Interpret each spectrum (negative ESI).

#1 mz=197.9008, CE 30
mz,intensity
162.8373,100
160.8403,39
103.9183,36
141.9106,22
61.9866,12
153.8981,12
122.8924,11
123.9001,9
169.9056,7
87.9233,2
Likely inorganic or metal-containing ion. Confidence 0.80. The spectrum may be mixed. RT = 13.9 min

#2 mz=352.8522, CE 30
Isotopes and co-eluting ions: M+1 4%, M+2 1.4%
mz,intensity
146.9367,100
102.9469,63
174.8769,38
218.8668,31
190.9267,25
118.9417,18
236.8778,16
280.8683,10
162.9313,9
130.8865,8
Likely inorganic or metal-containing ion. Confidence 0.80. RT = 14.3 min

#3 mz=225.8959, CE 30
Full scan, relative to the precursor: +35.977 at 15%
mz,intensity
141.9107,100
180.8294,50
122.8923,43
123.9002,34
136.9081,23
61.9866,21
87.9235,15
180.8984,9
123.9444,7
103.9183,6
Likely inorganic or metal-containing ion. Confidence 0.80. RT = 13.9 min

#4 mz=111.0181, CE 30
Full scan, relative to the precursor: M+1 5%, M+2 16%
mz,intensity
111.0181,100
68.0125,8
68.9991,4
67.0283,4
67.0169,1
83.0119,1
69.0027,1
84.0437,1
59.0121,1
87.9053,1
Precursor loses HNCO to 68.0125, CO2 to 67.0283. RT = 14.0 min

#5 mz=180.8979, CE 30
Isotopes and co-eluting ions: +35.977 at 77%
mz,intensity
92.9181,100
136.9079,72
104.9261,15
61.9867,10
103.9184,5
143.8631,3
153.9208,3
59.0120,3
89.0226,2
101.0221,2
Likely inorganic or metal-containing ion. Confidence 0.80. RT = 14.0 min

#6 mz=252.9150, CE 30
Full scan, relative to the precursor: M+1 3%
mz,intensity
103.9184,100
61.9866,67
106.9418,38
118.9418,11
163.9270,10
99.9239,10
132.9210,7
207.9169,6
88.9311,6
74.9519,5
Likely inorganic or metal-containing ion. Confidence 0.80. RT = 13.9 min

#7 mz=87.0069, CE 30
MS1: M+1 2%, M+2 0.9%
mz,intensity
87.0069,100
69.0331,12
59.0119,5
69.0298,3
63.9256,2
Likely inorganic or metal-containing ion. This scan alone may not settle the call. Confidence 0.78. RT = 14.0 min

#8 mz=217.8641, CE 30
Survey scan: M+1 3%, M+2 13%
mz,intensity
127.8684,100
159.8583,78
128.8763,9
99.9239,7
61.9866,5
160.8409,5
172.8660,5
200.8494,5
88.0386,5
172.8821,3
Likely inorganic or metal-containing ion. Confidence 0.80. RT = 14.0 min

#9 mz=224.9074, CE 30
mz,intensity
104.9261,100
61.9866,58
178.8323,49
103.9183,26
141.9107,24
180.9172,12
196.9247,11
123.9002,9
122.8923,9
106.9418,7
Likely inorganic or metal-containing ion. Confidence 0.80. The spectrum may be mixed. RT = 14.1 min

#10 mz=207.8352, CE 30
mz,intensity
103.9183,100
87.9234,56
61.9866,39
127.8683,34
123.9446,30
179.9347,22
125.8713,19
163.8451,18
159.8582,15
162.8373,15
Likely inorganic or metal-containing ion. Confidence 0.80. The spectrum may be mixed. RT = 14.2 min

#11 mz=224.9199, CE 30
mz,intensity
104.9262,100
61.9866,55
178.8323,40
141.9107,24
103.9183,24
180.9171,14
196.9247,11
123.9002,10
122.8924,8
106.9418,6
Likely inorganic or metal-containing ion. Confidence 0.80. The spectrum may be mixed. RT = 14.0 min

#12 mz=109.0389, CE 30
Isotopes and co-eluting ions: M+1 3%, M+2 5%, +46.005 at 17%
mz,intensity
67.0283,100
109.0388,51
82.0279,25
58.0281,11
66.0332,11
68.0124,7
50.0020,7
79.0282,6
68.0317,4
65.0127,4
Precursor loses HCN to 82.0279, C2H2O to 67.0283, HNCO to 66.0332. RT = 14.0 min

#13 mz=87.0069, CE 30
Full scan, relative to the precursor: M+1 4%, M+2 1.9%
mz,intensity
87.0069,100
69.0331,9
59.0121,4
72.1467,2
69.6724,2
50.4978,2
Likely inorganic or metal-containing ion. This scan alone may not settle the call. Confidence 0.78. RT = 14.1 min

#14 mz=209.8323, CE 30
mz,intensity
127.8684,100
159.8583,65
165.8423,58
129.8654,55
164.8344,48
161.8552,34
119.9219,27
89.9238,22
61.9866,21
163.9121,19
Likely inorganic or metal-containing ion. Confidence 0.80. RT = 14.3 min

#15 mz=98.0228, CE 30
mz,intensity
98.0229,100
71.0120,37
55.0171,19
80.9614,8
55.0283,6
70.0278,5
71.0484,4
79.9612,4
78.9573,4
Precursor loses HCN to 71.0120, CO to 70.0278, HNCO to 55.0171. RT = 14.2 min

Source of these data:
Source: Homo sapiens
Study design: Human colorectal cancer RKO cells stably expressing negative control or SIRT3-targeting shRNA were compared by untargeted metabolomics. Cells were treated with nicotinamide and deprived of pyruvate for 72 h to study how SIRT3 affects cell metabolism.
Genotype: wild type (negative control shRNA)
Material: colorectal cancer cells
Strain: RKO
Treatment: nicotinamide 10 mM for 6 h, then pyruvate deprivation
Method: negative mode, HSS T3 reversed phase
Time: 72 h pyruvate deprivation
Data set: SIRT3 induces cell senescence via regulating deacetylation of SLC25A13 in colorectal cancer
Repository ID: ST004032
